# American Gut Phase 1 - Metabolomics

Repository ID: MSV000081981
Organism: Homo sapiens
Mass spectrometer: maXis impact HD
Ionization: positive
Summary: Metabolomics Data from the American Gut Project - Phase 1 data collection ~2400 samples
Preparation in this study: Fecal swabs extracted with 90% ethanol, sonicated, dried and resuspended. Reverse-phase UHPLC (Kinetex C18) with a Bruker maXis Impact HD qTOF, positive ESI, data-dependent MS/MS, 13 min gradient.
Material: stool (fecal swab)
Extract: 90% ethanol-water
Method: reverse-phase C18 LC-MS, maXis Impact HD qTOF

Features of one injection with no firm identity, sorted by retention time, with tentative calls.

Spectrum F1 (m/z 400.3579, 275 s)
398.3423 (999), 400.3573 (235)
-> The ion is C27H46NO+. A better scan would help confirm this.

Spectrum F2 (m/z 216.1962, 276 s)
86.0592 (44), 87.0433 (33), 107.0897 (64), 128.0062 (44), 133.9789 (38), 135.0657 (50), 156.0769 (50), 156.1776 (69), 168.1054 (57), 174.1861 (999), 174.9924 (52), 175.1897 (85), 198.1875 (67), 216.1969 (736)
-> Likely formula C12H25NO2 ([M+H]+, ion C12H26NO2+). A better scan would help confirm this. Confidence 0.92.
Candidates for C12H25NO2 [M+H]+, with the chance of each: CC(=O)NCCCCCCCCCCO (in silico) (0.13); CCCCCCCCN(CCO)C(C)=O (in silico) (0.04); not listed (0.83)
Peaks: 86.0592 C4H8NO+; 174.1861 C10H24NO+; 216.1969 C12H26NO2+ (precursor)

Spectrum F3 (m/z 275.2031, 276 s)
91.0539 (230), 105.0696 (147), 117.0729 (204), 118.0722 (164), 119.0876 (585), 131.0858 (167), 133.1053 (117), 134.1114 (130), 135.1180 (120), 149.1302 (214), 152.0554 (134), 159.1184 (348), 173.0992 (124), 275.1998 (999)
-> Unknown.

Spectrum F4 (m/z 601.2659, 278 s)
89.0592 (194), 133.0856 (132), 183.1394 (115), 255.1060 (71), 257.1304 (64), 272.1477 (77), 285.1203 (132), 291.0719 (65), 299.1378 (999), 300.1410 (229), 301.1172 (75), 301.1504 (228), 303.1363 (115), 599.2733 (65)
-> Best ion formula, uncertain: C33H37N4O7+. Likely class: Tetrapyrroles and derivatives. Confidence 0.62.
Peaks: 285.1203 C11H17N4O5+; 291.0719 C12H11N4O5+; 299.1378 C14H21NO6+•; 301.1172 C16H17N2O4+; 301.1504 C12H21N4O5+; 303.1363 C19H17N3O+•

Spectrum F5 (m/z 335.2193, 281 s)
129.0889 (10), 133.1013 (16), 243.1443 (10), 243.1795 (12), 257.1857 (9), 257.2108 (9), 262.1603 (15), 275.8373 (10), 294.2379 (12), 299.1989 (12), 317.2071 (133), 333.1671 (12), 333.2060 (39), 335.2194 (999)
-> The ion is C18H32NaO4+. This ion alone may not settle the call.

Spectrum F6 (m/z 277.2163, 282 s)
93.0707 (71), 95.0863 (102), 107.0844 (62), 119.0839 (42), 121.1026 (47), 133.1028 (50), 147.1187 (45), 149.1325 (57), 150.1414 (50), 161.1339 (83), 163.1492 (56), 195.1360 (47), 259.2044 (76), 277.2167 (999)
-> The ion is C18H29O2+.

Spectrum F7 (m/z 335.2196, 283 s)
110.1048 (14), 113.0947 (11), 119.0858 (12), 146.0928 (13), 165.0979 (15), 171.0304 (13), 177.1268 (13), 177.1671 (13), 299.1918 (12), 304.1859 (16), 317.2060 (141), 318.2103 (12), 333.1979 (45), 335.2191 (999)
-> The ion is C18H32NaO4+. This ion alone may not settle the call.

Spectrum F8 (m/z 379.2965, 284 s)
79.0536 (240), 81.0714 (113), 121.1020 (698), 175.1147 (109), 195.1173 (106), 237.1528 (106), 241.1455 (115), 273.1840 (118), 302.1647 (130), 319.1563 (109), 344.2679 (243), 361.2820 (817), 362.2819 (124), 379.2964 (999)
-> Best ion formula, uncertain: C22H39N2O3+. A better scan would help confirm this.

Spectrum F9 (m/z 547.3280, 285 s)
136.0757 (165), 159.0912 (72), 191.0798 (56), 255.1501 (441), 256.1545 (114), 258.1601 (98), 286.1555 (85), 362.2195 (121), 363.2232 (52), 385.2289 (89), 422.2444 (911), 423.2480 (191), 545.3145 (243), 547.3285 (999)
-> Best ion formula, uncertain: C32H43N4O4+. Likely class: Tetrapyrroles and derivatives. A better scan would help confirm this. Confidence 0.69.
Peaks: 136.0757 C8H10NO+; 159.0912 C10H11N2+; 255.1501 C16H19N2O+; 258.1601 C15H20N3O+; 286.1555 C16H20N3O2+; 362.2195 C20H30N2O4+•; 385.2289 C26H29N2O+; 422.2444 C25H32N3O3+; 547.3285 C32H43N4O4+ (precursor)

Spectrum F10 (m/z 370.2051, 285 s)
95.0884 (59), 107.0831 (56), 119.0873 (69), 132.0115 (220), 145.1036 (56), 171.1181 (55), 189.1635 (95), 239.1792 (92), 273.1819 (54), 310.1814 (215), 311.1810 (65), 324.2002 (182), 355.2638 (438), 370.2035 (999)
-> Best ion formula, uncertain: C19H32NO4S+.

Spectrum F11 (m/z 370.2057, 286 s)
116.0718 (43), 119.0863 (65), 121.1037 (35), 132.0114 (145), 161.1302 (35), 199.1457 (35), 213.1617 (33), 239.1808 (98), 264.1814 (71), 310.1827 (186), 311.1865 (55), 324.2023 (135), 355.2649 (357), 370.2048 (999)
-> Best ion formula, uncertain: C19H32NO4S+. A better scan would help confirm this.

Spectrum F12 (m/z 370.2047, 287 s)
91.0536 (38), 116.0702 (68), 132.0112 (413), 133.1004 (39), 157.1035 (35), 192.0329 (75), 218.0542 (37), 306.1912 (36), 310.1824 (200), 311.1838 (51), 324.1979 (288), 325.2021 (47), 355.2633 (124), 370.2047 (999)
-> Best ion formula, uncertain: C19H32NO4S+. Confidence 0.61.
Peaks: 91.0536 C7H7+; 116.0702 C5H10NO2+; 132.0112 C4H6NO2S+; 133.1004 C10H13+; 192.0329 C6H10NO4S+; 310.1824 C17H28NO2S+; 324.1979 C18H30NO2S+; 370.2047 C19H32NO4S+ (precursor)

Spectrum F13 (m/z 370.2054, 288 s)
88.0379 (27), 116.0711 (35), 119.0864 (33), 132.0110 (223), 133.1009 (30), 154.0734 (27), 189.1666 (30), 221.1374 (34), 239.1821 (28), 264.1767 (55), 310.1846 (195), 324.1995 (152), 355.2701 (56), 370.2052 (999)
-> Best ion formula, uncertain: C19H32NO4S+. Confidence 0.60.
Peaks: 116.0711 C5H10NO2+; 119.0864 C9H11+; 132.0110 C4H6NO2S+; 133.1009 C10H13+; 189.1666 C11H25S+; 239.1821 C15H27S+; 310.1846 C17H28NO2S+; 324.1995 C18H30NO2S+; 370.2052 C19H32NO4S+ (precursor)

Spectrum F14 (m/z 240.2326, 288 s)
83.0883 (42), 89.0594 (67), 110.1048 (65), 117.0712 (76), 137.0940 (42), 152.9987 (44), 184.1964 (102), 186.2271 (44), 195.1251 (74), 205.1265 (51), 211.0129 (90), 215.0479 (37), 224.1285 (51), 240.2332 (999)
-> Best ion formula, uncertain: C15H30NO+. A better scan would help confirm this.

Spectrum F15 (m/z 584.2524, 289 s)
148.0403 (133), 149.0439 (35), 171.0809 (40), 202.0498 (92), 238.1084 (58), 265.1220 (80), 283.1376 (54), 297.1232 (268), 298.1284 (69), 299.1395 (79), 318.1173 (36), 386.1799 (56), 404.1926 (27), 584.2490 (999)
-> The ion is C31H38NO10+. Likely class: Steroids and steroid derivatives. A better scan would help confirm this. Confidence 0.98.
Peaks: 148.0403 C8H6NO2+; 171.0809 C12H11O+; 202.0498 C11H8NO3+; 238.1084 C12H16NO4+; 265.1220 C18H17O2+; 283.1376 C11H23O8+; 318.1173 C13H20NO8+; 386.1799 C18H28NO8+; 404.1926 C18H30NO9+; 584.2490 C31H38NO10+ (precursor)

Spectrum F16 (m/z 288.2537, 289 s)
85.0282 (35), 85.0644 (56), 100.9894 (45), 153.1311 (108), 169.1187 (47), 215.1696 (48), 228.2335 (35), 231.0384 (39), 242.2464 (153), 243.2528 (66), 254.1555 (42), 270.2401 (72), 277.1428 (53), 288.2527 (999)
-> Best ion formula, uncertain: C16H34NO3+.

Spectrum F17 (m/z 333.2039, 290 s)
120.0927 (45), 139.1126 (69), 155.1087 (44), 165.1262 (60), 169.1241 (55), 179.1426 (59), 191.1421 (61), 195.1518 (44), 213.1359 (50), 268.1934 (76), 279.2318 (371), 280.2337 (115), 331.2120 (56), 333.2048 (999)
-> Best ion formula, uncertain: C18H30NaO4+. This ion alone may not settle the call.

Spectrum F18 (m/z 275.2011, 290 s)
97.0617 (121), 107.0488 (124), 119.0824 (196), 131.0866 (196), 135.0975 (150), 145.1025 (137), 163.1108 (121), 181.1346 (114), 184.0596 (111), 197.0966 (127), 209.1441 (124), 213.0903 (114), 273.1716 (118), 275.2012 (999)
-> Best ion formula, uncertain: C18H27O2+. A better scan would help confirm this.

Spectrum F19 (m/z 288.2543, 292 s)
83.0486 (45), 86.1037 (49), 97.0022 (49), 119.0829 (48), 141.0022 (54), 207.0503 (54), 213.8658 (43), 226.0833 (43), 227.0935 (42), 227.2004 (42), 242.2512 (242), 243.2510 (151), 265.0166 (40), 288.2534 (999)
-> The ion is C16H34NO3+. A better scan would help confirm this.

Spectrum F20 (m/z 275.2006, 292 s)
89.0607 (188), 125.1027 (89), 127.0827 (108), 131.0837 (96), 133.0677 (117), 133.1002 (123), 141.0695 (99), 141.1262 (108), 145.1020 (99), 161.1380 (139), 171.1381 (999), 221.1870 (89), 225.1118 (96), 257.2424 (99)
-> Best ion formula, uncertain: C18H27O2+. Confidence 0.89.
Peaks: 141.0695 C11H9+; 145.1020 C11H13+; 171.1381 C10H19O2+

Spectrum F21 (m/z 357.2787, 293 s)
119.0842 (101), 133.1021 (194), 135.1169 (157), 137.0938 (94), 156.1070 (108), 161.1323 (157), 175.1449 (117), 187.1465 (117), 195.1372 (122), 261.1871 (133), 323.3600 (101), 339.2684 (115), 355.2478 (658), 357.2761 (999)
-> Losses from the precursor: H2O to 339.2684. Low-mass fragments fit 161.1323 C12H17+, 135.1169 C10H15+.

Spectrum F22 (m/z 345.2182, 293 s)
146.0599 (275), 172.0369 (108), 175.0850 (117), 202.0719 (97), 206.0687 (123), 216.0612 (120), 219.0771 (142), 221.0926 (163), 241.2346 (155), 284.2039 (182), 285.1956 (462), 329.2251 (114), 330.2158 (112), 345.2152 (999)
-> Unknown.

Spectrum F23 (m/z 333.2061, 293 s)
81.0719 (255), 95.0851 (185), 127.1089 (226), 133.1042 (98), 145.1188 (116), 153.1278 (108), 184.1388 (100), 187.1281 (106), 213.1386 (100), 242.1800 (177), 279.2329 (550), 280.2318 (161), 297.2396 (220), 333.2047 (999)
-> Best ion formula, uncertain: C20H29O4+. Some main peaks are unassigned, so the spectrum may be mixed.

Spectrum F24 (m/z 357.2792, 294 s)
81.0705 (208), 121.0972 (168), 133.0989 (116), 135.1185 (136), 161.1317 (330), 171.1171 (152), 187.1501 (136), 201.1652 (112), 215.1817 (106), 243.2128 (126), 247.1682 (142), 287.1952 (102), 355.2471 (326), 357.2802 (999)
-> Best ion formula, uncertain: C24H37O2+.

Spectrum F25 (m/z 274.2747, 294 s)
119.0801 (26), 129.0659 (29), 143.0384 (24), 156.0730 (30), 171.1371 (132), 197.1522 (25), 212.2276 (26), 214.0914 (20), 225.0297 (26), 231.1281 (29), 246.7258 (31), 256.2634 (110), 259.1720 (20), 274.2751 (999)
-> Best ion formula, uncertain: C16H36NO2+.

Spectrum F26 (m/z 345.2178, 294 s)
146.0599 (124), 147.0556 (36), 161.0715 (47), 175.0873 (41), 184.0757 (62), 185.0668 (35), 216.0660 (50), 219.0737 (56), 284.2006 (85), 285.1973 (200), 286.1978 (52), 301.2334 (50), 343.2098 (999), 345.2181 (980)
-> Best ion formula, uncertain: C20H29N2O3+. A better scan would help confirm this.

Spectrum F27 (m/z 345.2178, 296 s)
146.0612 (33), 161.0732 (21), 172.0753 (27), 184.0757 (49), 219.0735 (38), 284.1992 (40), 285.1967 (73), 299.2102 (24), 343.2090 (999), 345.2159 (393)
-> The ion is C20H29N2O3+. A better scan would help confirm this. Some main peaks are unassigned, so the spectrum may be mixed.

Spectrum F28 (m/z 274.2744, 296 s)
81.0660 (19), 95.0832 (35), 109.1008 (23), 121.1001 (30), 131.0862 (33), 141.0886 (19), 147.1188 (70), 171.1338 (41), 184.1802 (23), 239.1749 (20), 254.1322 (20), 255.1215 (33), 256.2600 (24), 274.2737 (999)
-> Best ion formula, uncertain: C16H36NO2+.

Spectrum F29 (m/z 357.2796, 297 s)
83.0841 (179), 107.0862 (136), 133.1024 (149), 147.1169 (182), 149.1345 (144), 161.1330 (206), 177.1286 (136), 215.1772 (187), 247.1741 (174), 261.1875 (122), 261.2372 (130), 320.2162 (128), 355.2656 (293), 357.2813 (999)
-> Low-mass fragments fit 161.1330 C12H17+, 147.1169 C11H15+, 107.0862 C8H11+.
